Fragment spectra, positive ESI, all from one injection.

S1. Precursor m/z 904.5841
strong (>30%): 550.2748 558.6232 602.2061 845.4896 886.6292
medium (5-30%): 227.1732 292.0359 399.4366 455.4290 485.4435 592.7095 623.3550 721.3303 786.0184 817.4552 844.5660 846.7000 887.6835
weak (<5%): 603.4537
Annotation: Tentative composition C47H87NO13P+. Another ion of the same compound would help confirm this. Some main peaks are unassigned, so the spectrum may be mixed. Observed at 50.2 min.

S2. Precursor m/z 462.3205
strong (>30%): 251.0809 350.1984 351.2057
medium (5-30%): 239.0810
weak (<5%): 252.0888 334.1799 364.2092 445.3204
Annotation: Formula candidates: C24H48NO5S+ (93% of fragment height). Observed at 50.9 min.

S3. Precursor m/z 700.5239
strong (>30%): 311.2572 [C19H35O3+]
medium (5-30%): 292.2993 [C20H38N+] 339.2885 [C21H39O3+] 390.2755 [C20H41NO4P+]
weak (<5%): 95.0854 97.1010 109.1010 121.1009 [C9H13+] 123.1166 135.1164 [C10H15+] 149.1320 219.2102 237.2207 313.2729
Annotation: Probably PE O-34:3, C39H74NO7P, as [M+H]+. (p = 0.89). Observed at 54.8 min.

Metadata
Organism or sample type: Mus musculus
Mass spectrometer: LTQ Orbitrap Velos
This injection: extract: MPLEx chloroform/methanol, lipid phase; treatment: mock (PBS); time: 2 days; strain: C57BL/6J; method: LC-MS/MS lipidomics, positive mode, C18 150 mm; material: brain cortex
Dataset: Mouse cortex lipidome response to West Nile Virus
Tags: omics, lipidomics, WNV
